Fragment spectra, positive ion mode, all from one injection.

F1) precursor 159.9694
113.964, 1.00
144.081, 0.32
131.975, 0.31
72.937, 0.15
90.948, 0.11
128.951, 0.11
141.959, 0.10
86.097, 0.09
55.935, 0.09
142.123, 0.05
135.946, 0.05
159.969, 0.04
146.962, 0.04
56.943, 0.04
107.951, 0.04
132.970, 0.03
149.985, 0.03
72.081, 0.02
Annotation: Reads as inorganic or metal-containing ion. Retention time: 1.5 min.

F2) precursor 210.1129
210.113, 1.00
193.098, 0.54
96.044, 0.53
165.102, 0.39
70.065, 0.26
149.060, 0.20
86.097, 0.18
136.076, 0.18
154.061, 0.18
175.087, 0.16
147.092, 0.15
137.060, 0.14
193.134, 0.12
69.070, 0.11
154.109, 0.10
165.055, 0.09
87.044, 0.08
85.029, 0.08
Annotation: Ion formula probably C11H16NO3+. Retention time: 1.5 min.
Peak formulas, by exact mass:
210.113 C11H16NO3+ precursor
165.055 C9H9O3+ loss of C2H7N
149.060 C9H9O2+ loss of C2H7NO
137.060 C8H9O2+ loss of C3H7NO
136.076 C8H10NO+ loss of C3H6O2
96.044 C5H6NO+ loss of C6H10O2
87.044 C4H7O2+ loss of C7H9NO
86.097 C5H12N+ loss of C6H4O3
85.029 C4H5O2+ loss of C7H11NO
70.065 C4H8N+ loss of C7H8O3
69.070 C5H9+ loss of C6H7NO3

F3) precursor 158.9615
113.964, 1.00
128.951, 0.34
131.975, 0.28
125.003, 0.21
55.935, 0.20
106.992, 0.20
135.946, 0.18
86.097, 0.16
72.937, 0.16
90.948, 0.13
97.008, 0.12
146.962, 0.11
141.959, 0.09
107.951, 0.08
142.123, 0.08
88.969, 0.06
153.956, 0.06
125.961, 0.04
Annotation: Reads as inorganic or metal-containing ion. Retention time: 1.5 min.

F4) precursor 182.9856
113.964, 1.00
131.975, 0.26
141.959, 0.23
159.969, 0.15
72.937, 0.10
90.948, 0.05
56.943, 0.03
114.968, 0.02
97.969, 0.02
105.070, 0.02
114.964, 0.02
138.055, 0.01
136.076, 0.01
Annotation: Reads as inorganic or metal-containing ion. Retention time: 1.5 min.

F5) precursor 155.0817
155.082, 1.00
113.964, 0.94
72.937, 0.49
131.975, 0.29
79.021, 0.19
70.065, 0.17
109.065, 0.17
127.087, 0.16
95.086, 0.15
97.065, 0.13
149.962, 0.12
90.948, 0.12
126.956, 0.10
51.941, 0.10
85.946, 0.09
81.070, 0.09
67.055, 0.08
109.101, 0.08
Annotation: C7H11N2O2+; most likely C7H10N2O2 as [M+H]+. No structure assigned. Some main peaks are unassigned, so the spectrum may be mixed. Retention time: 1.5 min.

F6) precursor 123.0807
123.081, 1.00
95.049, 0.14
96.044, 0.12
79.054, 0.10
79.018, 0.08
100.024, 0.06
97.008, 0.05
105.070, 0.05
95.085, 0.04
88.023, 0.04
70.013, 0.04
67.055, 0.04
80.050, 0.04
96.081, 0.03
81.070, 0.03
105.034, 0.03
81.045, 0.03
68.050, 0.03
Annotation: C8H11O+; most likely C8H10O as [M+H]+. No structure assigned. Retention time: 1.5 min.

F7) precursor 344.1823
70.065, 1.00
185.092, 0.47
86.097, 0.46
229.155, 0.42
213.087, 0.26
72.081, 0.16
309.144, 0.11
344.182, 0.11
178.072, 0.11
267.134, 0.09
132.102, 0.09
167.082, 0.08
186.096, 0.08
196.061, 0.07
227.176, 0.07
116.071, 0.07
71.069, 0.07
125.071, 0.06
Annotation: [M+H]+ of C15H25N3O6; a weak lead is Asp-Pro-Ile, CCC(C)C(NC(=O)C1CCCN1C(=O)C(N)CC(=O)O)C(=O)O or something close to it. Retention time: 1.5 min.
Candidates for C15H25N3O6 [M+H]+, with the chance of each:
Asp-Pro-Ile, CCC(C)C(NC(=O)C1CCCN1C(=O)C(N)CC(=O)O)C(=O)O, p=24%
Asp-Pro-Leu, CC(C)CC(NC(=O)C1CCCN1C(=O)C(N)CC(=O)O)C(=O)O, p=16%
something else, p=60%
Peak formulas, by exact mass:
344.182 C15H26N3O6+ precursor
309.144 C15H21N2O5+ loss of H2O + NH3
267.134 C13H19N2O4+ loss of C2H7NO2
229.155 C11H21N2O3+ loss of C4H5NO3
227.176 C12H23N2O2+ loss of C3H3NO4
213.087 C9H13N2O4+ loss of C6H13NO2
196.061 C9H10NO4+ loss of C6H16N2O2
185.092 C8H13N2O3+ loss of C7H13NO3
167.082 C8H11N2O2+ loss of C7H15NO4
132.102 C6H14NO2+
125.071 C6H9N2O+
116.071 C5H10NO2+
86.097 C5H12N+
72.081 C4H10N+
70.065 C4H8N+

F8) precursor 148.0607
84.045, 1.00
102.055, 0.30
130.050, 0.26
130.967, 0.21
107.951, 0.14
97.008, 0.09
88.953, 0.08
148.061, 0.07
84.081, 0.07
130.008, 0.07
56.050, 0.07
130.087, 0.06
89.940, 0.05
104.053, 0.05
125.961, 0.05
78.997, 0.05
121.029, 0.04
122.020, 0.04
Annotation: [M+H]+ of C5H9NO4, probably glutamic acid, NC(CCC(=O)O)C(=O)O. This scan alone may not settle the call. Retention time: 1.5 min.
Candidates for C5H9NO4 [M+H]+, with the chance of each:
glutamic acid, NC(CCC(=O)O)C(=O)O, p=89%
something else, p=11%
Peak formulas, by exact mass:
148.061 C5H10NO4+ precursor
130.050 C5H8NO3+ loss of H2O
102.055 C4H8NO2+ loss of CH2O2
84.045 C4H6NO+ loss of CH2O2 + H2O
56.050 C3H6N+ loss of C2H4O4

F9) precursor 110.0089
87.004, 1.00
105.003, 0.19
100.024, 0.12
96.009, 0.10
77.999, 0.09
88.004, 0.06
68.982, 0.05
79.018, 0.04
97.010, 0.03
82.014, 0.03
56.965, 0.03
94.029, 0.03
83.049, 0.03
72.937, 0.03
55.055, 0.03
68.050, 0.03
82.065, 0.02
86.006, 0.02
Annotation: Reads as magnesium adduct ion (MgC3H4NO2+). Retention time: 1.6 min.

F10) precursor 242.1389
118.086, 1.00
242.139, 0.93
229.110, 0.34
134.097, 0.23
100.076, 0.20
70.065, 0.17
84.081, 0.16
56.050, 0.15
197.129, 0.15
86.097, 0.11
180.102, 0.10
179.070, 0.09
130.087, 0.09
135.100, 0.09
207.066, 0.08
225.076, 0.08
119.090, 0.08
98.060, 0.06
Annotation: Ion formula probably C12H20NO4+. Retention time: 1.6 min.
Candidates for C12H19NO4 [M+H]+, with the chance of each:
3-[2-(2-methoxyphenoxy)ethylamino]propane-1,2-diol, COc1ccccc1OCCNCC(O)CO, p=22%
3-[2-(4-methoxyphenoxy)ethylamino]propane-1,2-diol, COc1ccc(OCCNCC(O)CO)cc1, p=3%
something else, p=75%
Peak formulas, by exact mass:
242.139 C12H20NO4+ precursor
180.102 C10H14NO2+ loss of C2H6O2
179.070 C10H11O3+ loss of C2H9NO
134.097 C9H12N+ loss of C3H8O4
130.087 C6H12NO2+ loss of C6H8O2
118.086 C5H12NO2+ loss of C7H8O2
100.076 C5H10NO+ loss of C7H10O3
98.060 C5H8NO+ loss of C7H12O3
86.097 C5H12N+ loss of C7H8O4
84.081 C5H10N+ loss of C7H10O4
70.065 C4H8N+ loss of C8H12O4
56.050 C3H6N+ loss of C9H14O4

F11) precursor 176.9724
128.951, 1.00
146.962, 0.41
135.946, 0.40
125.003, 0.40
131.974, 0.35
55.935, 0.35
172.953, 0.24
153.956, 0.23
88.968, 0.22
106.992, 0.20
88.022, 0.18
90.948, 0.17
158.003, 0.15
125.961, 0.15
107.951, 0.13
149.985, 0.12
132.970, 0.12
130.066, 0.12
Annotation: Reads as inorganic or metal-containing ion. Retention time: 1.7 min.

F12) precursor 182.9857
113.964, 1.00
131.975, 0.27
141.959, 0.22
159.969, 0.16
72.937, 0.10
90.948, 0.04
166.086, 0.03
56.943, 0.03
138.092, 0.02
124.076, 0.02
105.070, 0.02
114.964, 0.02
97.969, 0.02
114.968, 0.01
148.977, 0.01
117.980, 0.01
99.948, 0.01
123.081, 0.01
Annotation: Reads as inorganic or metal-containing ion. Retention time: 1.7 min.

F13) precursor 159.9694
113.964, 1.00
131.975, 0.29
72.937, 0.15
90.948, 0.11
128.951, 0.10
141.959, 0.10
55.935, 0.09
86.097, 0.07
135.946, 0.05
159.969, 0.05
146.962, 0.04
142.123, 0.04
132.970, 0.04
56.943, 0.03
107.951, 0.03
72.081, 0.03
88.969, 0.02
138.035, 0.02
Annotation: Reads as inorganic or metal-containing ion. Retention time: 1.7 min.

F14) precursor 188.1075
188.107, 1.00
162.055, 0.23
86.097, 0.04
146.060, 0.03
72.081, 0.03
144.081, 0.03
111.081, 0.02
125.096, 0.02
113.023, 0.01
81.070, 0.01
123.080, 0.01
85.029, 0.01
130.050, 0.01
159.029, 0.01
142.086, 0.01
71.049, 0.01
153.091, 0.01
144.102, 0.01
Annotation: Reads as calcium adduct ion (CaC6H18N3O+). Retention time: 1.7 min.

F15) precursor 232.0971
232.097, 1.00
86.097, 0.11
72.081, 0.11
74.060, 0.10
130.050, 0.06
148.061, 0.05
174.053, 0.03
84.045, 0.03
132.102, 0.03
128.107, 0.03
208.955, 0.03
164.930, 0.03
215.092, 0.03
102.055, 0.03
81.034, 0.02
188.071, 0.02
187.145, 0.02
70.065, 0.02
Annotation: Ion formula C13H14NO3+; adduct and structure open. Retention time: 1.7 min.

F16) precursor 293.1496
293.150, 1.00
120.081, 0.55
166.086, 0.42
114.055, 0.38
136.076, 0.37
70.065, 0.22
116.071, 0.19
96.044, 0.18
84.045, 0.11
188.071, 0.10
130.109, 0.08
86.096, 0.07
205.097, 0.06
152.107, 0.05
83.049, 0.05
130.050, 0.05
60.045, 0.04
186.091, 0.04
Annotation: C15H21N2O4+; most likely C15H20N2O4 as [M+H]+. No structure assigned. This scan alone may not settle the call. Retention time: 1.7 min.
Peak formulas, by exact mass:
293.150 C15H21N2O4+ precursor
205.097 C11H13N2O2+ loss of C4H8O2
188.071 C11H10NO2+ loss of C4H11NO2
186.091 C12H12NO+ loss of C3H9NO3
166.086 C9H12NO2+ loss of C6H9NO2
152.107 C9H14NO+ loss of C6H7NO3
136.076 C8H10NO+ loss of C7H11NO3
130.050 C5H8NO3+ loss of C10H13NO
120.081 C8H10N+ loss of C7H11NO4
116.071 C5H10NO2+ loss of C10H11NO2
114.055 C5H8NO2+ loss of C10H13NO2
96.044 C5H6NO+ loss of C10H15NO3
86.096 C5H12N+
84.045 C4H6NO+
83.049 C5H7O+
70.065 C4H8N+
60.045 C2H6NO+

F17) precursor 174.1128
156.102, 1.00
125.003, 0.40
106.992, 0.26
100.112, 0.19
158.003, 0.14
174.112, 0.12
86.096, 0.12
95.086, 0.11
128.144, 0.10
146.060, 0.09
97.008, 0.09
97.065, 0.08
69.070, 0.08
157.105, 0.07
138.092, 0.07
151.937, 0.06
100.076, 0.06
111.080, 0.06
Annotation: C8H16NO3+; most likely C8H15NO3 as [M+H]+. No structure assigned. Retention time: 1.7 min.
Peak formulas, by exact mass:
174.112 C8H16NO3+ precursor
156.102 C8H14NO2+ loss of H2O
138.092 C8H12NO+ loss of 2 H2O
111.080 C7H11O+ loss of CH5NO2
100.112 C6H14N+ loss of C2H2O3
100.076 C5H10NO+ loss of C3H6O2
97.065 C6H9O+ loss of C2H7NO2
95.086 C7H11+ loss of CH5NO3
86.096 C5H12N+ loss of C3H4O3
69.070 C5H9+ loss of C3H7NO3

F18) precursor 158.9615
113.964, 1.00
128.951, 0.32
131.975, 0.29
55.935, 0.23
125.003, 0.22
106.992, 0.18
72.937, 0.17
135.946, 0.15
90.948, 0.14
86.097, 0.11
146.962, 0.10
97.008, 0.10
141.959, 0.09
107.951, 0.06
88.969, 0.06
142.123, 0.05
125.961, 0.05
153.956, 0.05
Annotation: Reads as inorganic or metal-containing ion. Retention time: 1.7 min.

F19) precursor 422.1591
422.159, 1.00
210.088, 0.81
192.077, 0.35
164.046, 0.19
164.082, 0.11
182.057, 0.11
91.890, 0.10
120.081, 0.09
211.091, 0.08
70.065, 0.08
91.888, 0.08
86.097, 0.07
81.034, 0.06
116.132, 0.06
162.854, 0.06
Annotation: Tentatively O=c1n(CCCN2CCN(c3ccc(O)c(Cl)c3)CC2)nc2n1C=CC(O)C2O (C19H24ClN5O4, [M+H]+). Class: Diazinanes. Retention time: 1.7 min.
Candidates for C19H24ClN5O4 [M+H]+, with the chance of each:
O=c1n(CCCN2CCN(c3ccc(O)c(Cl)c3)CC2)nc2n1C=CC(O)C2O, p=62%
something else, p=38%
Peak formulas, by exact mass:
422.159 C19H25ClN5O4+ precursor
210.088 C9H12N3O3+
192.077 C9H10N3O2+
182.057 C7H8N3O3+
164.082 C8H10N3O+
164.046 C7H6N3O2+
120.081 C8H10N+
86.097 C5H12N+
81.034 C5H5O+
70.065 C4H8N+

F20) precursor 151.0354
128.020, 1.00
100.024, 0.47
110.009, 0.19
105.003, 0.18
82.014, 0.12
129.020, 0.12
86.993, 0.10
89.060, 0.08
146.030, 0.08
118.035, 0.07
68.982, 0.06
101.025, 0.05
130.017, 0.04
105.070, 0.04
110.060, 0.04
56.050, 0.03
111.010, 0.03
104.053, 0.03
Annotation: Reads as magnesium adduct ion (MgC5H7N2O2+). Retention time: 1.7 min.

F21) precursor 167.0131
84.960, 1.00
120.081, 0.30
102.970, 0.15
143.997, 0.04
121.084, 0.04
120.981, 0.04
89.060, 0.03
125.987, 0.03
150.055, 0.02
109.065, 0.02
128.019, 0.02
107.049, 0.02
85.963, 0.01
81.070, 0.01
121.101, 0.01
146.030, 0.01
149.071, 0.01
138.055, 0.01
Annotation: Reads as calcium adduct ion (CaC5H7N2O2+). Retention time: 1.8 min.

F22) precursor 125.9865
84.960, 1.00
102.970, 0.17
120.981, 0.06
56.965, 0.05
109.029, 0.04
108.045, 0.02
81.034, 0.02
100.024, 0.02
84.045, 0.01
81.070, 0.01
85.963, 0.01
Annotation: Reads as calcium adduct ion (CaC3H4NO2+). Retention time: 1.8 min.

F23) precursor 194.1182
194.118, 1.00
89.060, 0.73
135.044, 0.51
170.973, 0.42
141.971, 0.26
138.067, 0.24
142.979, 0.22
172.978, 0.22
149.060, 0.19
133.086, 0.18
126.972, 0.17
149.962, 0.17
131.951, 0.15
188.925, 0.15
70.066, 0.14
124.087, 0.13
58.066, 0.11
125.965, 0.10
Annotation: Ion formula probably C11H16NO2+. This spectrum alone may not be enough to confirm it. Retention time: 1.8 min.

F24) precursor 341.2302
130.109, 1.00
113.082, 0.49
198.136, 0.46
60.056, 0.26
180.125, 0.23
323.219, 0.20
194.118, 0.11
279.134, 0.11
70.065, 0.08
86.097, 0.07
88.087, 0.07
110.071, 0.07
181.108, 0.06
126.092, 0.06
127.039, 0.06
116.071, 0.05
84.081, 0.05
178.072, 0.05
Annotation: Ion formula probably C15H29N6O3+. Retention time: 1.8 min.
Peak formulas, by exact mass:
323.219 C15H27N6O2+ loss of H2O
198.136 C8H16N5O+ loss of C7H13NO2
194.118 C11H16NO2+ loss of C4H13N5O
181.108 C8H13N4O+ loss of C7H16N2O2
180.125 C8H14N5+ loss of C7H15NO3
178.072 C7H8N5O+ loss of C8H21NO2
127.039 C6H7O3+
126.092 C7H12NO+
116.071 C5H10NO2+
113.082 C4H9N4+
110.071 C5H8N3+
88.087 C3H10N3+
86.097 C5H12N+
84.081 C5H10N+
70.065 C4H8N+

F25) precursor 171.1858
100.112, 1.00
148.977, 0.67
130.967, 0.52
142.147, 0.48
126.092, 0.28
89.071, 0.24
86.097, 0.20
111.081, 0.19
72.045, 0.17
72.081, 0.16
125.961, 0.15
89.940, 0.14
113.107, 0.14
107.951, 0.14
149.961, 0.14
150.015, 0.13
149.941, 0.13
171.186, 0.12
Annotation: C10H23N2+; most likely C10H22N2 as [M+H]+. No structure assigned. Some main peaks are unassigned, so the spectrum may be mixed. Retention time: 1.8 min.

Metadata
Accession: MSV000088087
